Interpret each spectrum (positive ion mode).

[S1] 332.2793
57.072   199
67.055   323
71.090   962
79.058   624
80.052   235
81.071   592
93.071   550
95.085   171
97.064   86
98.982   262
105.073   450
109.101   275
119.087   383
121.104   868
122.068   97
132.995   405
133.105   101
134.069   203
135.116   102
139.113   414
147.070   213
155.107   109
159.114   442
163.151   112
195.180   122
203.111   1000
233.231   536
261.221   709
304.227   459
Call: Best ion formula, uncertain: C18H38NO4+. This scan alone may not settle the call. Much of the strong signal is not assigned to this ion. It comes off at 5.7 min.

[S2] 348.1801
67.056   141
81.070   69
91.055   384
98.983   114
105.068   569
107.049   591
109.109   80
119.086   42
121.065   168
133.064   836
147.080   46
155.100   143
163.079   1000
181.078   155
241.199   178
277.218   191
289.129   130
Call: Ion formula C19H26NO5+; adduct and structure open. This scan alone may not settle the call. It comes off at 5.7 min.

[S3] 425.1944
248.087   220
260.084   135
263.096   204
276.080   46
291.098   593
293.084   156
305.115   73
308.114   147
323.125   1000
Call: Best ion formula, uncertain: C25H29O6+. This scan alone may not settle the call. It comes off at 5.7 min.

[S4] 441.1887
57.070   99 (C4H9+)
137.059   843 (C8H9O2+)
155.050   109 (C11H7O+)
171.112   57
187.070   120
215.066   386
232.090   267
255.140   70 (C17H19O2+ loss of C8H10O5)
297.188   227
307.099   1000 (C19H15O4+ loss of C6H14O3)
321.118   551
441.188   461 (precursor)
Call: C25H29O7+; most likely C25H28O7 as [M+H]+. No structure assigned. This scan alone may not settle the call. It comes off at 5.7 min.
Possible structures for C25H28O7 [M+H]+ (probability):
- COc1cc(C2Oc3c(OC)cc(C=CC=O)cc3C2COC(=O)CC(C)C)ccc1O: 0.35
- something else: 0.65

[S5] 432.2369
46.070   57
69.036   70
85.027   90 (C4H5O2+)
91.054   120 (C7H7+)
105.071   1000 (C8H9+)
111.042   89
121.066   553 (C8H9O+)
129.056   95 (C6H9O3+)
143.087   101 (C11H11+)
369.178   108
387.174   689
397.267   335
432.235   175 (precursor)
Call: Best ion formula, uncertain: C24H34NO6+. It comes off at 5.7 min.

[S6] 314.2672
43.058   121
67.056   675
69.072   325
80.049   165 (C5H6N+)
81.073   930
83.052   126
83.086   168 (C6H11+)
91.055   220 (C7H7+)
93.070   533 (C7H9+)
95.086   784 (C7H11+)
97.066   317
105.070   892 (C8H9+)
107.087   238 (C8H11+)
109.099   575
109.107   144
111.082   194
119.089   151
121.102   884 (C9H13+ loss of C9H23NO3)
123.116   663 (C9H15+ loss of C9H21NO3)
133.068   159
135.110   161
139.117   163
142.124   165 (C8H16NO+ loss of C10H20O2)
146.071   167
149.020   169
149.133   534 (C11H17+ loss of C7H19NO3)
163.145   235
165.128   530 (C11H17O+ loss of C7H19NO2)
243.205   287
261.219   223 (C18H29O+ loss of 2 H2O + NH3)
261.230   558
278.243   154
279.209   231
279.232   1000 (C18H31O2+ loss of H2O + NH3)
296.259   238 (C18H34NO2+ loss of H2O)
297.217   238
Call: Best ion formula, uncertain: C18H36NO3+. It comes off at 5.7 min.

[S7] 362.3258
70.066   40 (C4H8N+)
88.076   28 (C4H10NO+)
102.092   18 (C5H12NO+)
132.103   35 (C6H14NO2+)
146.117   38 (C7H16NO2+)
238.251   24
256.262   154 (C16H34NO+ loss of C4H10O3)
300.289   427 (C18H38NO2+ loss of C2H6O2)
344.310   34
345.158   19
362.327   1000 (precursor)
Call: Tentatively CCCCCCCCCCCCN(CCOCCO)CCOCCO or a related isomer (C20H43NO4, [M+H]+). It comes off at 5.7 min.
Possible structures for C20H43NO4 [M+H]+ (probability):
- CCCCCCCCCCCCN(CCOCCO)CCOCCO: 0.55
- something else: 0.45

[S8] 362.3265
70.067   45
88.077   28 (C4H10NO+)
132.103   50 (C6H14NO2+)
146.118   45 (C7H16NO2+)
256.263   165 (C16H34NO+ loss of C4H10O3)
300.289   447 (C18H38NO2+ loss of C2H6O2)
344.316   53 (C20H42NO3+ loss of H2O)
362.326   1000 (precursor)
Call: Tentatively CCCCCCCCCCCCN(CCOCCO)CCOCCO or a related isomer (C20H43NO4, [M+H]+). It comes off at 5.7 min.
Possible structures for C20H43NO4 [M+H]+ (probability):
- CCCCCCCCCCCCN(CCOCCO)CCOCCO: 0.55
- something else: 0.45

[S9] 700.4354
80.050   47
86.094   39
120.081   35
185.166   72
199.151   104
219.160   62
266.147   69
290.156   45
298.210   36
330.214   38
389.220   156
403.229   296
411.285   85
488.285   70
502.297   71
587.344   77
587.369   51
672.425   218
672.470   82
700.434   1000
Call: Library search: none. No confident formula. By mass alone: 120.081 C8H10N+, 80.050 C5H6N+. It comes off at 5.8 min.

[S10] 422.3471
45.040   12
70.066   13 (C4H8N+)
71.053   9
72.082   19 (C4H10N+)
100.077   13
105.069   10 (C8H9+)
107.050   49 (C7H7O+)
121.065   11 (C8H9O+)
132.100   60 (C6H14NO2+)
133.064   69 (C9H9O+)
135.081   15 (C9H11O+)
147.078   45
163.069   16
176.132   30
181.088   73
210.226   15
286.275   172 (C17H36NO2+ loss of C5H12O4)
330.301   191 (C19H40NO3+ loss of C3H8O3)
386.222   20
404.336   8 (C22H46NO5+ loss of H2O)
405.236   15
422.349   1000 (precursor)
Call: C22H48NO6+; most likely C22H48NO6 as [M]+. No structure assigned. It comes off at 5.8 min.
Possible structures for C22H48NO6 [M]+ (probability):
- CCCCCCCCCCCC[N+](CCOCCO)(CC(O)CO)CC(O)CO (in silico): 0.09
- CCCCCCCCCCCC[N+](CCOCO)(CCOCO)CCOCCO (in silico): 0.03
- something else: 0.88

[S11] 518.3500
135.116   45 (C10H15+)
173.134   77 (C13H17+)
279.121   130 (C15H19O5+)
339.122   72
401.293   104
437.297   393
455.310   262
465.316   223
483.290   114
483.317   85
501.325   1000 (C30H45O6+ loss of NH3)
Call: C30H48NO6+; most likely C30H44O6 as [M+NH4]+. No structure assigned. This scan alone may not settle the call. It comes off at 5.8 min.

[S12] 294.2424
53.041   110
55.056   112 (C4H7+)
67.056   267
71.087   465 (C5H11+)
79.055   268 (C6H7+)
81.072   361
91.054   287 (C7H7+)
93.069   97 (C7H9+)
95.084   244
105.071   283 (C8H9+ loss of C8H24NNaO2)
107.082   52
117.069   109
121.106   166
123.079   139
139.074   59
147.113   304
149.021   122
150.095   123
151.113   123 (C10H15O+ loss of C6H18NNaO)
161.138   191
163.118   256
231.213   153
277.215   1000 (C16H30NaO2+ loss of NH3)
Call: Best ion formula, uncertain: C16H33NNaO2+. This ion alone may not settle the call. It comes off at 5.8 min.

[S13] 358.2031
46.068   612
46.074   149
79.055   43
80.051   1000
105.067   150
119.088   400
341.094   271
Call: Best ion formula, uncertain: C21H28NO4+. Much of the strong signal is not assigned to this ion. It comes off at 5.8 min.

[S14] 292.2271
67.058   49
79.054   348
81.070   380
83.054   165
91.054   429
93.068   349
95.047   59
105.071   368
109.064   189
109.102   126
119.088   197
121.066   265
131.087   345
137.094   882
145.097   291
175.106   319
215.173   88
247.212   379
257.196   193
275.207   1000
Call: Best ion formula, uncertain: C18H30NO2+. Much of the strong signal is not assigned to this ion. It comes off at 5.8 min.

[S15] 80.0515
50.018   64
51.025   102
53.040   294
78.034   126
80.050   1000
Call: Ion formula C5H6N+; adduct and structure open. It comes off at 5.9 min.

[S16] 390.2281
107.049   1000 (C7H7O+)
133.062   153
145.064   130 (C10H9O+)
163.074   728 (C10H11O2+)
181.084   408 (C10H13O3+)
223.128   68
373.188   45
Call: C22H32NO5+; most likely C22H28O5 as [M+NH4]+. No structure assigned. Class: Benzene and substituted derivatives. It comes off at 5.9 min.
Possible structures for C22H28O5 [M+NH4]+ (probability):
- CC(C)OCC(O)COc1ccc(Cc2ccc(OCC3CO3)cc2)cc1 (in silico): 0.16
- something else: 0.84

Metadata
Source given for the study: unidentified soil organisms
MS platform: TripleTOF 5600
Material: soil
Method: positive mode, TripleTOF 5600
Data set: Nitrogen deposition soil samples
